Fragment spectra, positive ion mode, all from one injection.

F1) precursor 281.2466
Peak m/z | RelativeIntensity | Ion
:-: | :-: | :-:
263.235 | 999 | C18H31O+
245.226 | 526 | C18H29+
281.248 | 380 | precursor
111.117 | 355 | C8H15+
264.239 | 317 | 
97.102 | 272 | 
147.117 | 233 | C11H15+
163.149 | 222 | C12H19+
125.132 | 220 | C9H17+
221.227 | 206 | C16H29+
151.110 | 191 | C10H15O+
109.101 | 182 | C8H13+
161.133 | 176 | 
165.128 | 175 | 
95.086 | 172 | C7H11+
246.230 | 142 | 
91.054 | 140 | C7H7+
83.086 | 137 | C6H11+
-> C18H33O2+; most likely C18H32O2 as [M+H]+. No structure assigned. Likely class: Fatty Acyls. Confidence 0.82. Eluted at 443 s.

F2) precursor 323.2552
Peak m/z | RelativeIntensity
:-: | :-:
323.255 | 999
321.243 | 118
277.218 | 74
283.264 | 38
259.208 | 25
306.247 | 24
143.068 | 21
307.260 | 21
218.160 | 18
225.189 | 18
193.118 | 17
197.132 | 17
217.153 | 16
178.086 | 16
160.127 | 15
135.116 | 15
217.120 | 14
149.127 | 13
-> Ion formula C20H35O3+; adduct and structure open. This scan alone may not settle the call. Eluted at 434 s.

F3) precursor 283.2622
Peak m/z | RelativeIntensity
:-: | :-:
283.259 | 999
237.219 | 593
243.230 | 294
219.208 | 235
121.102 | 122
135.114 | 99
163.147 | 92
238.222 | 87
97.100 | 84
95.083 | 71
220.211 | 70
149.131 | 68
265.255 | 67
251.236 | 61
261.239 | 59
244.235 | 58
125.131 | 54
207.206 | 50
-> Losses from the precursor: CH4O to 251.236, C2H6O to 237.219. Small ions: 125.131 C9H17+, 97.100 C7H13+. Eluted at 432 s.

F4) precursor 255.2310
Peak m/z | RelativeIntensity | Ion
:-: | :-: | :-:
237.220 | 999 | C16H29O+
219.210 | 773 | C16H27+
255.231 | 598 | precursor
238.224 | 179 | 
181.159 | 166 | C12H21O+
185.153 | 159 | C11H21O2+
171.138 | 152 | C10H19O2+
139.112 | 135 | C9H15O+
163.147 | 134 | 
149.132 | 131 | 
167.142 | 120 | C11H19O+
199.169 | 120 | C12H23O2+
220.215 | 116 | 
153.128 | 113 | C10H17O+
115.076 | 109 | C6H11O2+
143.108 | 101 | C8H15O2+
157.123 | 100 | 
125.095 | 96 | C8H13O+
-> Probably FA 16:1, C16H30O2, as [M+H]+. Confidence 0.80. Eluted at 429 s.

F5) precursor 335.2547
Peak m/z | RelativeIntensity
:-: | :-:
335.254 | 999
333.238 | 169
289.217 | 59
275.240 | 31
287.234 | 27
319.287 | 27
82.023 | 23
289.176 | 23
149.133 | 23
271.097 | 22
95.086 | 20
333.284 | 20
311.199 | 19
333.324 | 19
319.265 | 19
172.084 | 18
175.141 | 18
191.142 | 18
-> Ion formula C19H36NaO3+; adduct and structure open. This ion alone may not settle the call. Eluted at 429 s.

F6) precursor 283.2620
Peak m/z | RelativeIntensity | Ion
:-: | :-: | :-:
283.261 | 999 | precursor
237.221 | 457 | C16H29O+
219.207 | 232 | 
121.101 | 97 | C9H13+
125.097 | 80 | C8H13O+
125.132 | 77 | C9H17+
167.140 | 66 | 
149.130 | 66 | 
107.085 | 63 | C8H11+
163.143 | 60 | 
185.154 | 56 | C11H21O2+
251.236 | 55 | C17H31O+
125.062 | 54 | 
95.087 | 52 | 
111.121 | 51 | 
243.227 | 50 | 
123.118 | 42 | C9H15+
97.101 | 41 | C7H13+
-> Probably FA 16:1 ethyl ester, C18H34O2, as [M+H]+. This scan alone may not settle the call. Confidence 0.70. Eluted at 430 s.

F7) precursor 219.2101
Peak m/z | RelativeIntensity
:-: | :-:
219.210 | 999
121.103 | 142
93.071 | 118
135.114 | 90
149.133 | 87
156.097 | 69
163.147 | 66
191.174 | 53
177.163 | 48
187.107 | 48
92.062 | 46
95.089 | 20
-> Ion formula C16H27+; adduct and structure open. Eluted at 435 s.

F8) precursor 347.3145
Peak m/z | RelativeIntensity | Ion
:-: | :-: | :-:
151.096 | 999 | C6H15O4+
347.314 | 483 | precursor
89.060 | 303 | 
133.085 | 243 | 
197.220 | 48 | 
90.064 | 36 | 
307.262 | 33 | 
327.292 | 30 | 
107.068 | 28 | 
111.118 | 25 | 
134.088 | 24 | 
99.120 | 23 | 
235.245 | 23 | 
141.162 | 23 | 
161.132 | 21 | 
285.268 | 21 | 
113.130 | 20 | 
-> Tentatively 2-[2-(2-tetradecoxyethoxy)ethoxy]ethanol, CCCCCCCCCCCCCCOCCOCCOCCO or a related isomer (C20H42O4, [M+H]+). Likely class: Organooxygen compounds. Confidence 0.52. Eluted at 445 s.
Structure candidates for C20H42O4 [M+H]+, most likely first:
  2-[2-(2-tetradecoxyethoxy)ethoxy]ethanol, CCCCCCCCCCCCCCOCCOCCOCCO: 41%
  other: 59%

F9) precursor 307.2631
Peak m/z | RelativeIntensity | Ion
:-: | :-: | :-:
307.262 | 999 | precursor
261.221 | 260 | C18H29O+
243.207 | 245 | 
137.132 | 232 | C10H17+
95.085 | 212 | C7H11+
123.117 | 201 | C9H15+
179.142 | 176 | C12H19O+
81.070 | 155 | C6H9+
149.133 | 148 | 
111.117 | 110 | C8H15+
109.102 | 107 | 
163.109 | 100 | 
161.132 | 95 | C12H17+
305.209 | 85 | 
219.211 | 82 | C16H27+
174.135 | 79 | 
85.100 | 70 | C6H13+
251.201 | 70 | C16H27O2+
-> Tentatively the lipid FA 18:3 ethyl ester (C20H34O2, [M+H]+). Confidence 0.56. Eluted at 429 s.

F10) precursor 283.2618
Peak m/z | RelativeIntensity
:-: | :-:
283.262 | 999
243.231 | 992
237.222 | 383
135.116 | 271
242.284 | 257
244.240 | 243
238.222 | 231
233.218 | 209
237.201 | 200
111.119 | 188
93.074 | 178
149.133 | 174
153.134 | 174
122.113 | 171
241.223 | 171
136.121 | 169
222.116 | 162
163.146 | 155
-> Ion formula probably C18H35O2+. Eluted at 428 s.

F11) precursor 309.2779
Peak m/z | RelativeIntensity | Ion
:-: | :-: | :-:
251.236 | 999 | C17H31O+
263.236 | 989 | C18H31O+
269.245 | 711 | C17H33O2+
245.225 | 662 | C18H29+
233.224 | 401 | C17H29+
309.277 | 339 | precursor
264.241 | 255 | 
109.101 | 235 | C8H13+
135.115 | 222 | 
213.184 | 200 | C13H25O2+
185.155 | 182 | 
97.100 | 174 | C7H13+
181.157 | 173 | C12H21O+
246.228 | 166 | 
171.138 | 163 | C10H19O2+
165.126 | 149 | C11H17O+
163.146 | 142 | 
179.177 | 142 | 
-> C20H37O2+; most likely C20H36O2 as [M+H]+. No structure assigned. Likely class: Fatty Acyls. Confidence 0.90. Eluted at 448 s.

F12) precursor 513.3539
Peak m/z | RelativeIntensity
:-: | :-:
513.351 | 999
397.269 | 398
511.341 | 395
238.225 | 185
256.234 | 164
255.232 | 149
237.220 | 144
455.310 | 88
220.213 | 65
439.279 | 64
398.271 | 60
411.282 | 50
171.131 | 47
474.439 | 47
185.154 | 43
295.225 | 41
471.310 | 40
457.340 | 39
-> Ion formula probably C30H50NaO5+. This scan alone may not settle the call. Eluted at 430 s.

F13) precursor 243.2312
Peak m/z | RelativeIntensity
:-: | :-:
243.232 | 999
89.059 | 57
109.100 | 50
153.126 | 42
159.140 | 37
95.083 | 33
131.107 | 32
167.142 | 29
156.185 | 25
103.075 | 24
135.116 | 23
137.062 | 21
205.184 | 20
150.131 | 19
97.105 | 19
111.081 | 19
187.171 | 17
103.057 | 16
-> C15H31O2+; most likely C15H30O2 as [M+H]+. No structure assigned. Eluted at 437 s.

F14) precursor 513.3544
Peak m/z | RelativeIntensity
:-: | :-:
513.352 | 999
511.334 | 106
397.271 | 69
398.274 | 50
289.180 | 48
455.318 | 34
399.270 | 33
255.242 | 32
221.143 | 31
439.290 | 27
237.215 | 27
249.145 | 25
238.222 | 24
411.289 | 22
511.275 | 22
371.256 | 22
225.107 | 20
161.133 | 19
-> Ion formula probably C30H50NaO5+. Eluted at 428 s.

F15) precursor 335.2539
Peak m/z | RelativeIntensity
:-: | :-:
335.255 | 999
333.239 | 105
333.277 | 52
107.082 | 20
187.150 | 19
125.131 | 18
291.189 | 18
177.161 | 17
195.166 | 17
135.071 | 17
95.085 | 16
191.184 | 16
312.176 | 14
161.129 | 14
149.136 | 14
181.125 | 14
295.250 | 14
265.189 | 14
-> Ion formula probably C19H36NaO3+. This ion alone may not settle the call. Eluted at 431 s.

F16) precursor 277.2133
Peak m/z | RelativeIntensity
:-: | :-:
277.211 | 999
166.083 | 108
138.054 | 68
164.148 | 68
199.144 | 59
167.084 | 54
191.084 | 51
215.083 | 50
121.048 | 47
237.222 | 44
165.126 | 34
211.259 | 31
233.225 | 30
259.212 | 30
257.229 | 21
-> Ion formula C16H30NaO2+; adduct and structure open. This ion alone may not settle the call. Eluted at 429 s.

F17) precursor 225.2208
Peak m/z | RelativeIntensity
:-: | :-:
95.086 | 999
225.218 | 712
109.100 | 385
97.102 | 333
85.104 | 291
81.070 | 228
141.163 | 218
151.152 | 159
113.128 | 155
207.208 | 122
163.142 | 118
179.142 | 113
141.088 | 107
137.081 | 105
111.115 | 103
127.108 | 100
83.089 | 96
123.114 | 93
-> Tentative formulas, best first: C15H29O+, score 0.91. Under C15H29O+: main product ions: 141.163 C10H21+, 111.115 C8H15+, 109.100 C8H13+, 97.102 C7H13+, 95.086 C7H11+, 81.070 C6H9+. Eluted at 441 s.

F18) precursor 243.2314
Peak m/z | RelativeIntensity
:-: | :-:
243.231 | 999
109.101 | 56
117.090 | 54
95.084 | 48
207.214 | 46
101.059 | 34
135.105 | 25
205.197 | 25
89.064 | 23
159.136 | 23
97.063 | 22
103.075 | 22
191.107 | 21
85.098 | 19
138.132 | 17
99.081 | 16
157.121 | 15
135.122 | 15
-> Ion formula C15H31O2+; adduct and structure open. May be an in-source fragment. Eluted at 433 s.

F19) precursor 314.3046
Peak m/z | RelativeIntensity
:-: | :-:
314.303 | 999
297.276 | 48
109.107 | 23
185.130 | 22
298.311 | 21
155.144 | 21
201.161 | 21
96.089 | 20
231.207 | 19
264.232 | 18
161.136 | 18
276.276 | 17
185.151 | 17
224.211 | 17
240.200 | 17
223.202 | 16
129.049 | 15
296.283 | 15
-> Ion formula C19H40NO2+; adduct and structure open. Eluted at 427 s.

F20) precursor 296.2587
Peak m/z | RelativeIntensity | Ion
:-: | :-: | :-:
255.231 | 999 | C16H31O2+
237.221 | 919 | C16H29O+
219.210 | 386 | C16H27+
263.235 | 197 | 
238.223 | 196 | 
245.226 | 193 | 
256.236 | 180 | 
95.087 | 147 | 
231.211 | 139 | C17H27+
249.220 | 132 | C17H29O+
109.101 | 131 | C8H13+
135.117 | 126 | C10H15+
129.093 | 110 | 
157.121 | 85 | C9H17O2+
185.154 | 85 | C11H21O2+
171.136 | 81 | 
97.101 | 77 | C7H13+
143.106 | 77 | C8H15O2+
-> Ion formula probably C18H34NO2+. This scan alone may not settle the call. Confidence 0.82. Eluted at 432 s.

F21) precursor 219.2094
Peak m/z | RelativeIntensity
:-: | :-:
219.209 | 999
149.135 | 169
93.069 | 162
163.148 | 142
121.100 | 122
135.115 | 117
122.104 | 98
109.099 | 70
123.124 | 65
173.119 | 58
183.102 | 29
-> Ion formula C16H27+; adduct and structure open. Eluted at 431 s.

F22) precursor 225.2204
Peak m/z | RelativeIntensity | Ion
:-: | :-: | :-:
95.086 | 999 | C7H11+
109.100 | 560 | C8H13+
225.218 | 460 | precursor
123.119 | 288 | 
85.100 | 248 | C6H13+
81.072 | 213 | 
125.129 | 140 | 
96.091 | 117 | 
97.104 | 113 | 
181.107 | 92 | 
85.063 | 75 | 
151.106 | 74 | 
163.114 | 73 | 
99.110 | 61 | 
98.105 | 58 | 
111.114 | 56 | 
137.134 | 54 | 
165.157 | 49 | 
-> Ion formula C15H29O+; adduct and structure open. This scan alone may not settle the call. Confidence 0.98. Eluted at 439 s.

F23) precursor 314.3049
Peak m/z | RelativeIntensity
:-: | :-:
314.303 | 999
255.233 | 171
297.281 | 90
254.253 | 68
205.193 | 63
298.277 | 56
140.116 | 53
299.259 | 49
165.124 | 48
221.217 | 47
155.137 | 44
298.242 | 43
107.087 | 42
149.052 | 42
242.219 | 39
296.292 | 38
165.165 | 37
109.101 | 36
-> Ion formula C19H40NO2+; adduct and structure open. Eluted at 429 s.

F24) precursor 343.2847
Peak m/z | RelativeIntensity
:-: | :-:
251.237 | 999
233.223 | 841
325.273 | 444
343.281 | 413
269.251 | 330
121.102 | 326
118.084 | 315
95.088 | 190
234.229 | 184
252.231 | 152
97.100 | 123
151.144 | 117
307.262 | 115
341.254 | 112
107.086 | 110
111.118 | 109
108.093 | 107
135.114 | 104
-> Tentatively the lipid MG 17:1 (C20H38O4, [M+H]+). Eluted at 428 s.

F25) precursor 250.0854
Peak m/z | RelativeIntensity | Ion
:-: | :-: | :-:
232.075 | 999 | C16H10NO+
250.085 | 795 | precursor
204.079 | 200 | C15H10N+
233.080 | 147 | 
231.210 | 113 | 
95.086 | 58 | 
203.073 | 40 | 
175.040 | 39 | 
105.032 | 36 | 
167.149 | 36 | 
177.068 | 34 | 
111.119 | 31 | 
205.077 | 29 | 
135.117 | 28 | 
161.132 | 26 | 
123.118 | 26 | 
178.073 | 22 | 
234.086 | 21 | 
-> Ion formula probably C16H12NO2+. This scan alone may not settle the call. Confidence 0.85. Eluted at 442 s.

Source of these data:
Source: Homo sapiens
Instrument: maXis
Preparation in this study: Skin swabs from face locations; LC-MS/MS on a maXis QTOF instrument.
Treatment: Colgate facial cleanser
Time: day 14, 4 hours after use
Material: facial skin swab
Dataset: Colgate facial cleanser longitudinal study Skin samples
